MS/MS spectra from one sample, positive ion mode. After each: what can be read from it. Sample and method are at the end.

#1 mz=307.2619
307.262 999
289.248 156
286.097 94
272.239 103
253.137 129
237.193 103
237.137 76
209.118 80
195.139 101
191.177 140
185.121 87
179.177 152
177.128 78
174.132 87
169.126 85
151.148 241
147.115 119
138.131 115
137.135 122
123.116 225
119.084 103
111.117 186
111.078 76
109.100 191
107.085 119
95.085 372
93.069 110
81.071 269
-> Composition C20H35O2+; not identified further. Retention time: 9.9 min.

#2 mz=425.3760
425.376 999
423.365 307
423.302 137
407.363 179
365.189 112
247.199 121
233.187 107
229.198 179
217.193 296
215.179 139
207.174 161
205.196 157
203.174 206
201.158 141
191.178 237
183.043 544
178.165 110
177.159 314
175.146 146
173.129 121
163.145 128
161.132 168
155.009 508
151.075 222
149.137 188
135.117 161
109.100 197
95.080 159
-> Composition C30H49O+; not identified further. Much of the strong signal is not assigned to this ion. Retention time: 9.9 min.

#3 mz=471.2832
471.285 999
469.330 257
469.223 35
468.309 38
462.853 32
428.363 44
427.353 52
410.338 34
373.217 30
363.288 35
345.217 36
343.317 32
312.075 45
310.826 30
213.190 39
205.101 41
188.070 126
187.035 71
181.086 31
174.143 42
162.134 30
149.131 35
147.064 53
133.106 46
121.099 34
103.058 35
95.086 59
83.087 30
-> Fragments with one fitting formula: 149.131 C11H17+. Retention time: 9.9 min.

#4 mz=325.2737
325.271 597 precursor
279.232 999 C18H31O2+ (loss of C2H6O)
279.159 82
261.222 191
252.176 87
251.239 118
233.227 135
231.082 68
184.144 158
183.141 87
177.164 76 C13H21+
169.160 121
160.008 79
156.994 149
155.106 93 C9H15O2+
153.126 315 C10H17O+
151.146 65
141.125 84
139.109 90
137.130 65
133.101 118 C10H13+
127.109 68
119.086 73
109.101 152 C8H13+
99.082 82
95.087 214
83.085 79 C6H11+
81.067 68
-> Best ion formula, uncertain: C20H37O3+. Estimated probability 0.83. Retention time: 9.9 min.

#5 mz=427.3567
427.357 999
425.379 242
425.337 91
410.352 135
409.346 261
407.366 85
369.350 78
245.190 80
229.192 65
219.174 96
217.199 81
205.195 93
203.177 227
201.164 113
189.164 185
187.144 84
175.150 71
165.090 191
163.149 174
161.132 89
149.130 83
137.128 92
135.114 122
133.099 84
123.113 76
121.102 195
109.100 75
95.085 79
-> Best ion formula, uncertain: C29H47O2+. This scan alone may not settle the call. Retention time: 9.9 min.

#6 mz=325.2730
325.275 402 precursor
307.263 32
280.236 188
279.230 999 C18H31O2+ (loss of C2H6O)
279.178 31
261.216 56
243.218 68
234.196 41
233.225 33
183.140 58
181.156 56
167.143 31
165.126 54 C11H17O+
163.111 33
153.127 60 C10H17O+
147.115 80 C11H15+
145.100 34
141.128 42
137.132 37
131.089 33
121.100 54 C9H13+
109.103 91
100.083 43
99.078 153
97.067 35
95.087 56
83.084 31
81.070 132 C6H9+
-> Composition C20H37O3+; not identified further. This scan alone may not settle the call. Estimated probability 0.96. Retention time: 9.9 min.

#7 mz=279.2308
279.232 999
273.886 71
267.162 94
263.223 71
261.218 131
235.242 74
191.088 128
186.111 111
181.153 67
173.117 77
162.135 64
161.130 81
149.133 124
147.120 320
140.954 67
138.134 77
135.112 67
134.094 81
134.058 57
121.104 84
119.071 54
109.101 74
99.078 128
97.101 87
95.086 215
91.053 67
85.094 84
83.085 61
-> Losses from the precursor: CO2 to 235.242. Fragments with one fitting formula: 97.101 C7H13+, 95.086 C7H11+, 91.053 C7H7+, 83.085 C6H11+. Commonly read as 91.053 (benzyl or tropylium), though other structures fit. Retention time: 10.0 min.

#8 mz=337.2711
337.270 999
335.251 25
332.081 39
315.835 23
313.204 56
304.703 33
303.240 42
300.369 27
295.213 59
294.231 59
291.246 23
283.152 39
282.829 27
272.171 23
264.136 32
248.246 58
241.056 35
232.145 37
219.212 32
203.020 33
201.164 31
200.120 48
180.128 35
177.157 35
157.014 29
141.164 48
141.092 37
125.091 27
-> Best ion formula, uncertain: C19H38NaO3+. Another ion of the same compound would help confirm this. Retention time: 10.0 min.

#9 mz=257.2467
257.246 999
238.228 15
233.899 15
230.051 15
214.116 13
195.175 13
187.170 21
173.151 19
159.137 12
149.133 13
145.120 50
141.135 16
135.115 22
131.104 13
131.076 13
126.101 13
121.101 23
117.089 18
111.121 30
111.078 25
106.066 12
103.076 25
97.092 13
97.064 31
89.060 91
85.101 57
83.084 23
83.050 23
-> Composition C16H33O2+; not identified further. Possibly formed in the source. Retention time: 10.0 min.

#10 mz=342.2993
340.292 102
340.265 134
331.215 401
326.294 76
326.271 74
325.272 172 C20H37O3+ (loss of NH3)
313.206 242
308.264 115
307.267 153
280.231 218
279.231 999 C18H31O2+ (loss of C2H9NO)
262.222 121
261.207 83
223.169 100
180.183 68
179.142 100 C12H19O+
177.165 72
165.131 112
147.115 212 C11H15+
145.101 70 C11H13+
137.130 72
135.121 72
127.109 68
123.115 159 C9H15+
99.082 182
95.084 108 C7H11+
82.077 83
81.069 163 C6H9+
-> Best ion formula, uncertain: C20H40NO3+. Estimated probability 0.87. Retention time: 10.0 min.

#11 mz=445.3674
445.364 868 precursor
443.338 125
429.345 80
428.359 83
427.355 712 C29H47O2+ (loss of H2O)
409.344 137 C29H45O+ (loss of 2 H2O)
332.215 59
331.214 92
231.141 71
205.121 251 C13H17O2+
203.106 99 C13H15O2+
201.050 355
197.094 57
183.040 999
179.073 65
165.090 999 C10H13O2+
163.110 113
161.133 99 C12H17+
155.009 509
149.133 113 C11H17+
127.014 79
121.098 86
111.115 87
109.097 64
98.985 118
97.103 76
95.085 124 C7H11+
81.070 85 C6H9+
-> Best ion formula, uncertain: C29H49O3+. This scan alone may not settle the call. Estimated probability 0.82. Retention time: 10.0 min.

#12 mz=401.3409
401.340 131 precursor
399.326 63
319.261 43 C21H35O2+ (loss of C6H10)
275.198 39
193.127 46
191.106 127 C12H15O2+
177.090 297 C11H13O2+
173.093 40
163.076 100
151.074 66
138.063 59
137.059 999 C8H9O2+
-> Likely formula C27H44O2 ([M+H]+, ion C27H45O2+). This scan alone may not settle the call. Estimated probability 0.71. Retention time: 10.0 min.
Structure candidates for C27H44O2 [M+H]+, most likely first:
- CC(=CCCC(C)CCCC1(C)CCc2cc(O)cc(C)c2O1)CCCC(C)C: 16%
- CC(=CCCC1(C)CCc2cc(O)cc(C)c2O1)CCCC(C)CCCC(C)C: 14%
- CC(C)=CCCC(C)CCCC(C)CCCC1(C)CCc2cc(O)cc(C)c2O1: 7%
- Cc1cc(O)cc2c1OC(C)(C=CCC(C)CCCC(C)CCCC(C)C)CC2: 6%
- other: 57%

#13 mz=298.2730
276.265 37
275.257 346
258.252 166
257.247 999 C16H33O2+ (loss of C2H3N)
240.240 87
239.235 375 C16H31O+ (loss of C2H5NO)
123.114 31
99.116 44 C7H15+
97.102 62
95.083 45
89.059 33
85.103 55
83.084 57
81.069 36
-> Best ion formula, uncertain: C18H36NO2+. This scan alone may not settle the call. Estimated probability 0.88. Retention time: 10.0 min.

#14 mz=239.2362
239.238 425 precursor
213.111 72
186.132 119
180.174 77
171.168 83
165.162 61 C12H21+ (loss of C4H10O)
163.076 102
157.990 75
156.990 124
139.147 66 C10H19+
137.132 121 C10H17+
127.144 237
123.116 378 C9H15+
113.096 146 C7H13O+
110.104 63
109.100 513 C8H13+
109.068 77
98.104 61
97.100 417
96.089 177
95.085 999 C7H11+
87.038 77
85.101 922 C6H13+
85.079 108
84.091 102
83.085 649 C6H11+
81.071 430
79.055 66 C6H7+
-> Likely formula C16H32O2 ([M+H-H2O]+, ion C16H31O+). Class: Fatty Acyls. This scan alone may not settle the call. Estimated probability 0.85. Retention time: 10.1 min.
Structure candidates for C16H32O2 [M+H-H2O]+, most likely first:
- Palmitic acid, CCCCCCCCCCCCCCCC(=O)O: 42%
- 2,3-dimethyltetradecanoic acid, CCCCCCCCCCCC(C)C(C)C(=O)O: 3%
- other: 55%

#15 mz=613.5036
613.503 242 precursor
596.492 169
595.493 405
567.468 97
316.255 114
315.252 673 C18H35O4+
300.261 192
299.257 999 C18H35O3+
298.244 140
297.241 946 C18H33O3+
281.245 195 C18H33O2+
280.233 168
279.231 990 C18H31O2+
261.219 238 C18H29O+
253.216 238 C16H29O2+
235.204 282 C16H27O+
217.195 154
175.150 79
165.127 98 C11H17O+
161.134 92
147.116 118 C11H15+
141.127 101 C9H17O+
135.116 106 C10H15+
133.099 106
123.115 92
109.102 109
95.086 88
81.070 82 C6H9+
-> Best ion formula, uncertain: C36H69O7+. Retention time: 10.1 min.

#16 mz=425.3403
425.341 999 precursor
423.371 59
423.287 93
409.334 65
408.332 159
407.328 784 C29H43O+ (loss of H2O)
331.211 67
313.205 76
245.192 69
231.177 73
203.179 137 C15H23+
202.165 72
201.163 296 C15H21+
191.142 71 C13H19O+
187.147 140 C14H19+
183.040 134
177.164 192 C13H21+
175.149 104
163.145 89
163.111 56 C11H15O+
161.131 108 C12H17+
149.131 76
147.116 108 C11H15+
135.118 76
133.100 57 C10H13+
121.099 97
109.100 68 C8H13+
95.084 57
-> Composition C29H45O2+; not identified further. This scan alone may not settle the call. Estimated probability 0.93. Retention time: 10.1 min.

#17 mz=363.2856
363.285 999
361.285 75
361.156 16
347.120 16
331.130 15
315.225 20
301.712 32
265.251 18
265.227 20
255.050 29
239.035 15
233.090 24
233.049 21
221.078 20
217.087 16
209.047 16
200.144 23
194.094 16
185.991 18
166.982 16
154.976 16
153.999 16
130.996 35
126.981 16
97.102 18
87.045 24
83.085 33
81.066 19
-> Composition C21H40NaO3+; not identified further. Another ion of the same compound would help confirm this. Retention time: 10.1 min.

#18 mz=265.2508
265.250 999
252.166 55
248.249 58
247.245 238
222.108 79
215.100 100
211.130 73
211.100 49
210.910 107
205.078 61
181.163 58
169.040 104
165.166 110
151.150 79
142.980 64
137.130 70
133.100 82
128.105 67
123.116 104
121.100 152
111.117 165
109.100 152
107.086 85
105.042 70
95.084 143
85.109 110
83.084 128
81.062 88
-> Fragments with one fitting formula: 123.116 C9H15+, 121.100 C9H13+, 111.117 C8H15+, 109.100 C8H13+, 107.086 C8H11+. Retention time: 10.1 min.

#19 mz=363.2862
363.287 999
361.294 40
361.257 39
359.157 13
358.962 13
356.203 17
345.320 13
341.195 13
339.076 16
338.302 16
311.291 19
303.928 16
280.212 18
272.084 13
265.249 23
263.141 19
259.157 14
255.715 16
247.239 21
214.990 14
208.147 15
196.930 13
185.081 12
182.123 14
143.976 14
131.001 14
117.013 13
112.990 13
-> Composition C21H40NaO3+; not identified further. Another ion of the same compound would help confirm this. Retention time: 10.1 min.

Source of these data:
Organism or sample type: Mus musculus
Acquired on: maXis
Sample metadata: material: feces; treatment: control with PIC
Dataset: CalTech murine model autism study
Accession: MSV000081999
